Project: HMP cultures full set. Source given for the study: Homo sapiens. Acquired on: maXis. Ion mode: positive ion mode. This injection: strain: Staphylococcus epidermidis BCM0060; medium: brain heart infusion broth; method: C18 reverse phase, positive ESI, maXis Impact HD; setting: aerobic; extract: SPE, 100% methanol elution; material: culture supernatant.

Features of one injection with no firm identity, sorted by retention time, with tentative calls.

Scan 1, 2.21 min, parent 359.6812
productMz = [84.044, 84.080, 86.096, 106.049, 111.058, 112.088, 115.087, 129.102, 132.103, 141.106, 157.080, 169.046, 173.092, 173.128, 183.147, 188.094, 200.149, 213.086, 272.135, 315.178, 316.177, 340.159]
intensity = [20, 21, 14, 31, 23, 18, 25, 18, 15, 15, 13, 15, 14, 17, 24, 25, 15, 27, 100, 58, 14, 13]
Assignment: Small ions: 115.087 C5H11N2O+, 106.049 C3H8NO3+, 86.096 C5H12N+, 84.080 C5H10N+, 84.044 C4H6NO+. Commonly read as 84.080 (lysine or pipecolate immonium), 84.044 (glutamate or glutamine fragment), though other structures fit.

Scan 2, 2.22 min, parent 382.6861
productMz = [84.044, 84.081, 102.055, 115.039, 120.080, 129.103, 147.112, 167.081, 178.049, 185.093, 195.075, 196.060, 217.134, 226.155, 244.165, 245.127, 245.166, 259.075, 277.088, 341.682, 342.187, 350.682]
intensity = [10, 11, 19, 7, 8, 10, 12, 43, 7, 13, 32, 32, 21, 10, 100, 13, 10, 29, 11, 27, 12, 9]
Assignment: Small ions: 129.103 C6H13N2O+, 120.080 C8H10N+, 115.039 C5H7O3+, 102.055 C4H8NO2+, 84.081 C5H10N+, 84.044 C4H6NO+.

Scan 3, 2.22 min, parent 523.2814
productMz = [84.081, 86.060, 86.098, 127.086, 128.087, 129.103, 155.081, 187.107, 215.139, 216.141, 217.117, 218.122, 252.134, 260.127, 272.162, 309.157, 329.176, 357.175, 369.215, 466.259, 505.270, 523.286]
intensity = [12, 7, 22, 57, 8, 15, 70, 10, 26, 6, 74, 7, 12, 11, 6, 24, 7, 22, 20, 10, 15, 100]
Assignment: Neutral losses: H2O to 505.270. Small ions: 129.103 C6H13N2O+, 86.060 C4H8NO+, 84.081 C5H10N+. Commonly read as 84.081 (lysine or pipecolate immonium), though other structures fit. Ranked ion formulas (unconfirmed): C27H43N2O6S+, score 0.18.

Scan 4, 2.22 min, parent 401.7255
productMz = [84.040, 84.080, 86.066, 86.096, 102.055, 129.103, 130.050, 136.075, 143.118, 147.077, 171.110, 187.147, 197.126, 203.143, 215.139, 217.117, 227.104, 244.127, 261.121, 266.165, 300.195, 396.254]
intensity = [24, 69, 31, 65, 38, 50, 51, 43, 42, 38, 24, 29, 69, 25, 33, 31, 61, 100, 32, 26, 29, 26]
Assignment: Small ions: 143.118 C7H15N2O+, 130.050 C5H8NO3+, 129.103 C6H13N2O+, 102.055 C4H8NO2+, 86.096 C5H12N+, 84.080 C5H10N+. Commonly read as 86.096 (leucine or isoleucine immonium), 84.080 (lysine or pipecolate immonium), though other structures fit.

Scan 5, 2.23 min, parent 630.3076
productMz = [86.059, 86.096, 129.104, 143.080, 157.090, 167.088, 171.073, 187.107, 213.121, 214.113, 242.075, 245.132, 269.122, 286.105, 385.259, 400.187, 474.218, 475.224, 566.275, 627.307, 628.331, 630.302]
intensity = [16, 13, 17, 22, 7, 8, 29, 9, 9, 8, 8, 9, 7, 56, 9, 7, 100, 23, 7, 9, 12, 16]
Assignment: Small ions: 86.096 C5H12N+, 86.059 C4H8NO+.

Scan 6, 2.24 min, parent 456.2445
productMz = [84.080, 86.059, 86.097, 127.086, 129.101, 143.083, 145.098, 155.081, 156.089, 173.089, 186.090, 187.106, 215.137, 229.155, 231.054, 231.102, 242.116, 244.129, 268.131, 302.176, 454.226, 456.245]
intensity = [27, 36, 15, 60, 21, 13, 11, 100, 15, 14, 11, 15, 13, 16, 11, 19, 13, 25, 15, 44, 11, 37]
ion = ["C5H10N+", "C4H8NO+", "", "C6H11N2O+", "", "", "", "C7H11N2O2+", "", "", "", "", "", "C11H21N2O3+", "", "C14H15O3+", "", "C10H18N3O4+", "C17H18NO2+", "C18H24NO3+", "", "C20H34N5O7+ (precursor)"]
Assignment: Ion C20H34N5O7+, likely [M+H]+ of C20H33N5O7; structure open. A better scan would help confirm this. Confidence 0.78.

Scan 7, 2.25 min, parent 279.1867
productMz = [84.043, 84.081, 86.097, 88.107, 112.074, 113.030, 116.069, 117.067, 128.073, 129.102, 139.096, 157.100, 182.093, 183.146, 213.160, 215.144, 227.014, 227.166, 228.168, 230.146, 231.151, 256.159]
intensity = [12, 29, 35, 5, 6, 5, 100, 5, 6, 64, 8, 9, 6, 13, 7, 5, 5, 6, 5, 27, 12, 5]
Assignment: Ion formula probably C19H23N2+. A better scan would help confirm this. Some main peaks are unassigned, so the spectrum may be mixed.

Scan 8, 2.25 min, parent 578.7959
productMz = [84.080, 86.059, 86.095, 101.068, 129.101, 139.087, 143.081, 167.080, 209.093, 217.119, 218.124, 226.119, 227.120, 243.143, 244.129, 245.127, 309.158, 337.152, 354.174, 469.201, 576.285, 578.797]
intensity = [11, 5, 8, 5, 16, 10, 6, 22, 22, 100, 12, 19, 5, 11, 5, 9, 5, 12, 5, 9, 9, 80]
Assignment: Small ions: 143.081 C6H11N2O2+, 86.095 C5H12N+, 86.059 C4H8NO+, 84.080 C5H10N+.

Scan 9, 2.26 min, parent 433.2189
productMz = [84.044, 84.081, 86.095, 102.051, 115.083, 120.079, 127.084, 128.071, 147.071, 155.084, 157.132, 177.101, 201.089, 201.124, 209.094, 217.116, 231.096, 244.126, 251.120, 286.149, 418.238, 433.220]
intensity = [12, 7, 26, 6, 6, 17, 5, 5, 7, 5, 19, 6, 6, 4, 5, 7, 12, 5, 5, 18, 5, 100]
ion = ["C4H6NO+", "C5H10N+", "C5H12N+", "", "", "", "", "C6H10NO2+", "", "", "C8H17N2O+", "C10H13N2O+", "", "C9H17N2O3+", "C13H11N3+•", "", "C9H15N2O5+", "C8H16N6O3+•", "", "C11H20N5O4+", "", "C20H29N6O5+ (precursor)"]
Assignment: Ion C20H29N6O5+, likely [M+H]+ of C20H28N6O5; structure open. A better scan would help confirm this. Confidence 0.89.
Chance of each structure: 0.11 N=C(N)NCCCC(NC(=O)C1CCC(=O)N1)C(=O)NC(Cc1ccccc1)C(=O)O as [M+H]+ (in silico); 0.03 Glu-Arg-Phe, NC(N)=NCCCC(NC(=O)C(N)CCC(=O)O)C(=O)NC(Cc1ccccc1)C(=O)O as [M+H-H2O]+; 0.86 not listed

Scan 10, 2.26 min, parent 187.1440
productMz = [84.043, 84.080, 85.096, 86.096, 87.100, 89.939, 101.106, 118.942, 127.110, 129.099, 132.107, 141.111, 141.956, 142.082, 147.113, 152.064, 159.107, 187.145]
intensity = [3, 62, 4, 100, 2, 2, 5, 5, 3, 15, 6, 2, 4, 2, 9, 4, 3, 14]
ion = ["", "C5H10N+", "", "C5H12N+", "", "", "C5H13N2+ loss of C4H6O2", "", "", "", "", "", "", "", "C6H15N2O2+ loss of C3H4", "", "", "C9H19N2O2+ (precursor)"]
Assignment: Composition C9H19N2O2+; not identified further. A better scan would help confirm this. Confidence 0.97.

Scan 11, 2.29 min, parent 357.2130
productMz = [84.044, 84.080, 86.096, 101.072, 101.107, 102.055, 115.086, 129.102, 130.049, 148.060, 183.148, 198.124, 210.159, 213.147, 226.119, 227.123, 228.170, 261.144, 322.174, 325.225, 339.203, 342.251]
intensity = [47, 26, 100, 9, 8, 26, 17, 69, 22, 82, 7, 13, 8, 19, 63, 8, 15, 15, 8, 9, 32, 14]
ion = ["C4H6NO+", "C5H10N+", "C5H12N+", "", "C5H13N2+", "C4H8NO2+", "C5H11N2O+", "C6H13N2O+", "C5H8NO3+", "C5H10NO4+", "C10H19N2O+", "", "C11H20N3O+", "C12H21O3+", "C10H16N3O3+", "", "C11H22N3O2+", "C11H21N2O5+ loss of C5H8N2", "C16H24N3O4+ loss of H2O + NH3", "", "C16H27N4O4+ loss of H2O", ""]
Assignment: Ion C16H29N4O5+, likely [M+H]+ of C16H28N4O5; structure open. Confidence 0.87.

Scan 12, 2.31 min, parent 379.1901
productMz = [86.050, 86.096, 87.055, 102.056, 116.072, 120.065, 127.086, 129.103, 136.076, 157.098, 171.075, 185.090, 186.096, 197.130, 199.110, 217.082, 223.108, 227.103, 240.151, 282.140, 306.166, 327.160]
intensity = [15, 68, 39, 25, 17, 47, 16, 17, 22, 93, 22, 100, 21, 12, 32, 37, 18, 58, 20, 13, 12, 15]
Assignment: Small ions: 136.076 C8H10NO+, 120.065 C4H10NO3+, 102.056 C4H8NO2+, 87.055 C3H7N2O+, 86.096 C5H12N+. Commonly read as 136.076 (tyrosine immonium), 86.096 (leucine or isoleucine immonium), though other structures fit.

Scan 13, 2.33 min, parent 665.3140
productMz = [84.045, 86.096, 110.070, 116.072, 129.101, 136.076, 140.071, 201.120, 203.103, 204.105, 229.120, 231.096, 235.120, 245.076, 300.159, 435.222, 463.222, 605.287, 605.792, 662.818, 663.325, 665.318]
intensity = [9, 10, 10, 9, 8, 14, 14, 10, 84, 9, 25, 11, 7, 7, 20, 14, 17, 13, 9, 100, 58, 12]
ion = ["C4H6NO+", "C5H12N+", "C5H8N3+", "", "C6H13N2O+", "C8H10NO+", "C7H10NO2+", "", "", "", "", "", "", "", "C18H22NO3+", "", "C27H31N2O5+", "C28H41N6O9+ loss of C2H4O2", "", "", "", "C30H45N6O11+ (precursor)"]
Assignment: Ion C30H45N6O11+, likely [M+H]+ of C30H44N6O11; structure open. Confidence 0.91.

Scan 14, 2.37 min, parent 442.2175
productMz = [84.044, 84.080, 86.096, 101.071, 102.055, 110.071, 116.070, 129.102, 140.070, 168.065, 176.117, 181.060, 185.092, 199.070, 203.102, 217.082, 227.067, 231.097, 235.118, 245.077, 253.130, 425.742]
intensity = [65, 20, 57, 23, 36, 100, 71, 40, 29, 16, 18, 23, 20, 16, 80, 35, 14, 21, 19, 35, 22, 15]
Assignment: Small ions: 116.070 C5H10NO2+, 102.055 C4H8NO2+, 101.071 C4H9N2O+, 86.096 C5H12N+, 84.080 C5H10N+, 84.044 C4H6NO+. Commonly read as 86.096 (leucine or isoleucine immonium), 84.080 (lysine or pipecolate immonium), 84.044 (glutamate or glutamine fragment), though other structures fit. Ranked ion formulas (unconfirmed): C20H32N3O8+, score 0.14.

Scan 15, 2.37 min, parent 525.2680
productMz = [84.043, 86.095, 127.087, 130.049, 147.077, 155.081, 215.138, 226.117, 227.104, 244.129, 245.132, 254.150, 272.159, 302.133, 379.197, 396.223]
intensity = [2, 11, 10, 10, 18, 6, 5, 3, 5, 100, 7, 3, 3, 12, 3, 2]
ion = ["", "C5H12N+", "C6H11N2O+", "C5H8NO3+", "C5H11N2O3+", "C7H11N2O2+", "C10H19N2O3+", "", "C11H11N6+", "C10H18N3O4+", "", "", "", "C12H20N3O6+", "", ""]
Assignment: Ion C23H37N6O8+, likely [M+H]+ of C23H36N6O8; structure open. Confidence 0.75.

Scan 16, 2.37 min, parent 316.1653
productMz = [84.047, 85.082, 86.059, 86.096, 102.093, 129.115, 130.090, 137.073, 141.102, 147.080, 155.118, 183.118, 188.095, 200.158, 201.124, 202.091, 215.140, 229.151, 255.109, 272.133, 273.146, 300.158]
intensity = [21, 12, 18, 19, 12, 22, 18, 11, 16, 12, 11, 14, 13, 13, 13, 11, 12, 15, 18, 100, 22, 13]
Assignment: Small ions: 86.096 C5H12N+, 86.059 C4H8NO+. Commonly read as 86.096 (leucine or isoleucine immonium), though other structures fit.

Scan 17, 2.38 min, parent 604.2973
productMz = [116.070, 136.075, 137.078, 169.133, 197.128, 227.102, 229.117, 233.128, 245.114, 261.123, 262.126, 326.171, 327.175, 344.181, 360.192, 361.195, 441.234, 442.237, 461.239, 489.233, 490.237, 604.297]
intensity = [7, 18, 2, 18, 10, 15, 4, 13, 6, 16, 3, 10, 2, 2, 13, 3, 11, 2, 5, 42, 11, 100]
ion = ["C5H10NO2+", "C8H10NO+", "", "C9H17N2O+", "C10H17N2O2+", "C10H15N2O4+", "C10H17N2O4+", "C13H17N2O2+", "C10H17N2O5+", "C14H17N2O3+", "", "C15H24N3O5+", "", "C15H26N3O6+", "C19H26N3O4+", "", "", "", "", "C24H33N4O7+", "", "C29H42N5O9+ (precursor)"]
Assignment: Likely beta-casochemotide-1, CC(C)C(NC(=O)C1CCCN1C(=O)C(N)Cc1ccc(O)cc1)C(=O)NC(CCC(=O)O)C(=O)N1CCCC1C(=O)O or a close isomer (C29H41N5O9, [M+H]+). Confidence 0.78.
Chance of each structure for C29H41N5O9 [M+H]+: 0.78 beta-casochemotide-1, CC(C)C(NC(=O)C1CCCN1C(=O)C(N)Cc1ccc(O)cc1)C(=O)NC(CCC(=O)O)C(=O)N1CCCC1C(=O)O; 0.22 not listed

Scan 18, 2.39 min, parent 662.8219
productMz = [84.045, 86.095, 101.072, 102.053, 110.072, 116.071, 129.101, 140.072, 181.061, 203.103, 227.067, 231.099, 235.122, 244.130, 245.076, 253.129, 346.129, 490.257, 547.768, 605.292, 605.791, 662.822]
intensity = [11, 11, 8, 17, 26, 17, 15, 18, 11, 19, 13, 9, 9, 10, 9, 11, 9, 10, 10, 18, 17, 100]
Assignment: Small ions: 116.071 C5H10NO2+, 84.045 C4H6NO+. Commonly read as 84.045 (glutamate or glutamine fragment), though other structures fit.

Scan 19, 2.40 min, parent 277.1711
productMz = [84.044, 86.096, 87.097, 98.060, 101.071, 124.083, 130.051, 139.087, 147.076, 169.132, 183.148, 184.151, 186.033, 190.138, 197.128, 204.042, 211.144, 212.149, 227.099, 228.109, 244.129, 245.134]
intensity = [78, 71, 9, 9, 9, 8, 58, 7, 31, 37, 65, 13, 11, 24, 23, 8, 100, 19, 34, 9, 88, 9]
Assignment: Small ions: 86.096 C5H12N+, 84.044 C4H6NO+. Commonly read as 86.096 (leucine or isoleucine immonium), 84.044 (glutamate or glutamine fragment), though other structures fit.

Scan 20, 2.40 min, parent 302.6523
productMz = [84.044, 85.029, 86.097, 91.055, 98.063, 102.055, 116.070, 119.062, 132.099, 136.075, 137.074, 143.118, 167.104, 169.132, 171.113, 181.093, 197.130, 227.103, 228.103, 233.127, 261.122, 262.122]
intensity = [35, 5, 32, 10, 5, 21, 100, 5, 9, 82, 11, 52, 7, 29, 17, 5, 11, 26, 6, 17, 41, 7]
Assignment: Small ions: 102.055 C4H8NO2+, 91.055 C7H7+, 86.097 C5H12N+, 84.044 C4H6NO+. Commonly read as 86.097 (leucine or isoleucine immonium), 84.044 (glutamate or glutamine fragment), though other structures fit.

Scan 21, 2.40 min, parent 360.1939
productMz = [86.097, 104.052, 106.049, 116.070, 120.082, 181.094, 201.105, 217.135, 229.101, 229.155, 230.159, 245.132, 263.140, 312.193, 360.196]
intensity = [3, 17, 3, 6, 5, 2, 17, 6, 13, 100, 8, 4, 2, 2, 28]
ion = ["", "C4H10NS+", "", "C5H10NO2+", "", "", "C9H17N2OS+", "C10H21N2OS+", "C10H17N2O2S+", "C11H21N2O3+", "", "", "", "", "C16H30N3O4S+ (precursor)"]
Assignment: Ion C16H30N3O4S+, likely [M+H]+ of C16H29N3O4S; structure open. Confidence 0.93.
Chance of each structure for C16H29N3O4S [M+H]+: 0.26 Met-Pro-Ile, CCC(C)C(NC(=O)C1CCCN1C(=O)C(N)CCSC)C(=O)O; 0.21 Met-Pro-Leu, CSCCC(N)C(=O)N1CCCC1C(=O)NC(CC(C)C)C(=O)O; 0.53 not listed

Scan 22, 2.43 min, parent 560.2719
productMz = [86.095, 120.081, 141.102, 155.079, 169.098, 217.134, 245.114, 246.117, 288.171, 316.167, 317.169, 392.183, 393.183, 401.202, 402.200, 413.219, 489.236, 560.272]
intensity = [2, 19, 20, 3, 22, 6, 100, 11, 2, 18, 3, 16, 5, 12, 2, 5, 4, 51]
ion = ["", "C8H10N+", "C7H13N2O+", "", "C8H13N2O2+", "C13H17N2O+", "C10H17N2O5+", "", "", "", "", "", "", "C17H29N4O7+", "", "", "", "C27H38N5O8+ (precursor)"]
Assignment: Likely CC(N)C(=O)N1CCCC1C(=O)NC(Cc1ccccc1)C(=O)N1CCCC1C(=O)NC(CCC(=O)O)C(=O)O or a close isomer (C27H37N5O8, [M+H]+). Confidence 0.76.
Chance of each structure for C27H37N5O8 [M+H]+: 0.76 CC(N)C(=O)N1CCCC1C(=O)NC(Cc1ccccc1)C(=O)N1CCCC1C(=O)NC(CCC(=O)O)C(=O)O; 0.24 not listed
